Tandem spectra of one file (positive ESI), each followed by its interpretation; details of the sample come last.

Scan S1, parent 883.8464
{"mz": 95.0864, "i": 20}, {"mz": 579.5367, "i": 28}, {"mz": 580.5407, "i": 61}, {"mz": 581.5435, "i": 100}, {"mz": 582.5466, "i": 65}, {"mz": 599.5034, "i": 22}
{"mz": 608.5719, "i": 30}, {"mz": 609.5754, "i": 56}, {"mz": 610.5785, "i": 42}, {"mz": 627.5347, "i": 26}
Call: By mass alone: 95.0864 C7H11+. The spectrum may be mixed. Elutes at 17.9 min. Collision energy 25.

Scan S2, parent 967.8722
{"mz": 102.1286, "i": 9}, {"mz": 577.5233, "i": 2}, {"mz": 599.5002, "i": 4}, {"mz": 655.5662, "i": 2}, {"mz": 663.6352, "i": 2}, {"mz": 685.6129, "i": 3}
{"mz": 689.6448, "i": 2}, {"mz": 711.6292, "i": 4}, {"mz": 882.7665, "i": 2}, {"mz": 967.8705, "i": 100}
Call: The ion is C61H116NaO6+. A better scan would help confirm this. Elutes at 18.0 min. Collision energy 25.

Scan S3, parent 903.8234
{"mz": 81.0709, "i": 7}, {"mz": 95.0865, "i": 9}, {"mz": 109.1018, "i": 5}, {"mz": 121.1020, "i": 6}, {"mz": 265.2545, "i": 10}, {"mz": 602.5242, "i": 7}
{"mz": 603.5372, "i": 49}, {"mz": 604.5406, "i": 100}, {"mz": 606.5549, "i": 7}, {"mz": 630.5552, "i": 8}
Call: The ion is C57H108NO6+. What was isolated is the M+1 isotope of that ion. Elutes at 18.6 min. Collision energy 25.

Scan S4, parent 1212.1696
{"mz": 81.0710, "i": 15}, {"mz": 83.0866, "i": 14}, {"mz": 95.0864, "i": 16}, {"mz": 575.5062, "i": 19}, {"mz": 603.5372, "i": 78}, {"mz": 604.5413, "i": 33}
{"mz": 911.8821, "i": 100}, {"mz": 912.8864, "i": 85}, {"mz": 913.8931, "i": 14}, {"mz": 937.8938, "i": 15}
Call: By mass alone: 95.0864 C7H11+, 83.0866 C6H11+, 81.0710 C6H9+. Elutes at 19.0 min. Collision energy 25.

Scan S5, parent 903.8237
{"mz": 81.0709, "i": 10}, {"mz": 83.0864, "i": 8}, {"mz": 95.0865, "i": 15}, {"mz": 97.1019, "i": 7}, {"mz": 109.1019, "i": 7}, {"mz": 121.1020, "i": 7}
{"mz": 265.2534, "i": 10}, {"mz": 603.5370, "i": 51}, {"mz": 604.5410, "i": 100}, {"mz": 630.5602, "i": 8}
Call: The ion is C57H108NO6+. What was isolated is the M+1 isotope of that ion. Elutes at 19.4 min. Collision energy 25.

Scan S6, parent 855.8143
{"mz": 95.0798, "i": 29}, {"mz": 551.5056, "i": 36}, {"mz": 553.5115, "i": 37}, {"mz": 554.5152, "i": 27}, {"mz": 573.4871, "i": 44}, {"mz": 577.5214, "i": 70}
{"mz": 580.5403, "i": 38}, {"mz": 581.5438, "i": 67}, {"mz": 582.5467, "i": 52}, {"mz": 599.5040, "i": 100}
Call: Ion formula probably C52H107N2O6+. This ion alone may not settle the call. The spectrum may be mixed. Elutes at 20.3 min. Collision energy 25.

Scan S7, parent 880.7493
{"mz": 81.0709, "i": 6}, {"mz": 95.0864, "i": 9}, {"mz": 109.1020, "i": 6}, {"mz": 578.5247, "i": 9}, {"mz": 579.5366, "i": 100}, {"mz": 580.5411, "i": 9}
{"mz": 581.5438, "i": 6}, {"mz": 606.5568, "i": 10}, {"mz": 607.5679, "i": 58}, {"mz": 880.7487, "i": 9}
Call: By mass alone: 109.1020 C8H13+, 95.0864 C7H11+, 81.0709 C6H9+. The spectrum may be mixed. Elutes at 20.3 min. Collision energy 25.

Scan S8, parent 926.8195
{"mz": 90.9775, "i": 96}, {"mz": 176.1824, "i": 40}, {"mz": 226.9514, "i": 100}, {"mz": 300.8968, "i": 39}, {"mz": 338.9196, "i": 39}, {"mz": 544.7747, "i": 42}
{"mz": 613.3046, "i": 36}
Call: Ion formula probably C59H108NO6+. Some main peaks are unassigned, so the spectrum may be mixed. Elutes at 20.8 min. Collision energy 25.

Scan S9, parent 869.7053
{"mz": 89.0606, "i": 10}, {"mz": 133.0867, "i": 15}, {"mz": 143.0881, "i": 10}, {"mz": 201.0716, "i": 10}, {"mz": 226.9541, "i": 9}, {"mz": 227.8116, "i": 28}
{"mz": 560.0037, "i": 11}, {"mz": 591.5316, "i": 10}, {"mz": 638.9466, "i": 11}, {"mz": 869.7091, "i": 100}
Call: The ion is C53H98KO6+. This ion alone may not settle the call. Elutes at 20.9 min. Collision energy 25.

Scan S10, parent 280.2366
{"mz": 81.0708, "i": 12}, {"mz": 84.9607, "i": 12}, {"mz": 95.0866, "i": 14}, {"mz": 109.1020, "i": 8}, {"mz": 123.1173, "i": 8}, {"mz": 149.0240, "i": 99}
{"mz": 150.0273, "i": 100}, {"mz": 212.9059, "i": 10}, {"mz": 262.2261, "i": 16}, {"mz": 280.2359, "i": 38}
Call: The ion is C18H31O2+. What was isolated is the M+1 isotope of that ion. The spectrum may be mixed. Elutes at 21.7 min. Collision energy 25.

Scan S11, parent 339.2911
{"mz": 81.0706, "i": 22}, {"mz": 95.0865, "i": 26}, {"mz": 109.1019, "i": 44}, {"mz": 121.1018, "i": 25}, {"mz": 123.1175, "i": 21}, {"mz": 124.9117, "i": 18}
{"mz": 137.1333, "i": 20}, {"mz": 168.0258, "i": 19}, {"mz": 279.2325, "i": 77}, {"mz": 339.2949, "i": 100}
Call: By mass alone: 137.1333 C10H17+, 123.1175 C9H15+, 109.1019 C8H13+, 95.0865 C7H11+, 81.0706 C6H9+. Elutes at 21.9 min. Collision energy 25.

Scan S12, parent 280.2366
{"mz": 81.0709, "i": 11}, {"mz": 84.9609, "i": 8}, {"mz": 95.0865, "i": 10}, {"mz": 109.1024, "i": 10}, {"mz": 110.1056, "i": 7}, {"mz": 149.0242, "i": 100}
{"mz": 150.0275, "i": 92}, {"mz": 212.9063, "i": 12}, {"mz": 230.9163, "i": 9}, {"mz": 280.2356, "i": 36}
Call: The ion is C18H31O2+. What was isolated is the M+1 isotope of that ion. The spectrum may be mixed. Elutes at 22.1 min. Collision energy 25.

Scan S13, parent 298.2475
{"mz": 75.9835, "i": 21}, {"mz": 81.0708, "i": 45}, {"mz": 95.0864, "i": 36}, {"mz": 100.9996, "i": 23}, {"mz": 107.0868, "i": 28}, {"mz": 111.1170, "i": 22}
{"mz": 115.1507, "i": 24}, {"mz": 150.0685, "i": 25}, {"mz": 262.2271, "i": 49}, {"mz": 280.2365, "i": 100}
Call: The ion is C18H33O3+. What was isolated is the M+1 isotope of that ion. Elutes at 22.1 min. Collision energy 25.

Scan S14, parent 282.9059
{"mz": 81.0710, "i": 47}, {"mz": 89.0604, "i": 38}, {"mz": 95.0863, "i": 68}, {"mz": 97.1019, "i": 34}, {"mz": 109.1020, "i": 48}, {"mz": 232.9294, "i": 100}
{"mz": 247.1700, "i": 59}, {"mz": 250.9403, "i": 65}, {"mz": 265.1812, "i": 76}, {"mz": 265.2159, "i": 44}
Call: By mass alone: 81.0710 C6H9+. The spectrum may be mixed. Elutes at 23.0 min. Collision energy 25.

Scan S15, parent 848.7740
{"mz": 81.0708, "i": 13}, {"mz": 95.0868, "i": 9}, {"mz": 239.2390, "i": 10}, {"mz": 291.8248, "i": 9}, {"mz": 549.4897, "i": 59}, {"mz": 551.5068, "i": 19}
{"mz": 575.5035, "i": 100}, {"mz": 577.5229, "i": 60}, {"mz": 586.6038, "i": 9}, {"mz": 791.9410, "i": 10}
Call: The ion is C53H102NO6+. Elutes at 23.1 min. Collision energy 25.

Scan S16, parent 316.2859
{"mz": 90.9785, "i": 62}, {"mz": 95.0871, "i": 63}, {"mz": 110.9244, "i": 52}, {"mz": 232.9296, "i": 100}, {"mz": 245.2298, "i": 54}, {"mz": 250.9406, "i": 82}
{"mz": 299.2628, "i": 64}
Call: Ion formula probably C18H38NO3+. Some main peaks are unassigned, so the spectrum may be mixed. The spectrum may be mixed. Elutes at 23.2 min. Collision energy 25.

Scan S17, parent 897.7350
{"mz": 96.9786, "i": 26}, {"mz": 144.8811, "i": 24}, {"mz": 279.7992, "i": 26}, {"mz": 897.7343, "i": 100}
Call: The ion is C55H102KO6+. This ion alone may not settle the call. Elutes at 23.4 min. Collision energy 25.

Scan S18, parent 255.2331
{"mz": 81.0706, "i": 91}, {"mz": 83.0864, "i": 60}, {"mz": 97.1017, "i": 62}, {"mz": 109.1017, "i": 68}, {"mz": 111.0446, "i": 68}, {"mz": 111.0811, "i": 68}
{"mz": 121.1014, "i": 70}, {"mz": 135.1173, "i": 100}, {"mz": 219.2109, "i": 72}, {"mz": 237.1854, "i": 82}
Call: The ion is C16H31O2+. Elutes at 23.7 min. Collision energy 25.

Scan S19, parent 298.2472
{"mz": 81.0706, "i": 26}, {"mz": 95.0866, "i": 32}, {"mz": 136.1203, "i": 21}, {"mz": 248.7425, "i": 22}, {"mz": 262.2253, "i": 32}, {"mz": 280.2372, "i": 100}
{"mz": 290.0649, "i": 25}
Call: The ion is C18H33O3+. What was isolated is the M+1 isotope of that ion. Elutes at 23.9 min. Collision energy 25.

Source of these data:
Sample origin: Mus musculus
Instrument: Thermo Q Exactive Plus Orbitrap
This injection: method: positive mode, reversed phase C18; material: liver; genotype: LBP overexpression knock-in (LBP KI/KI); time: 16 weeks; treatment: high-fat diet; chromatography: Reversed phase; ACQUITY UPLC CSH C18 (100 x 2.1mm,1.7um)
Project: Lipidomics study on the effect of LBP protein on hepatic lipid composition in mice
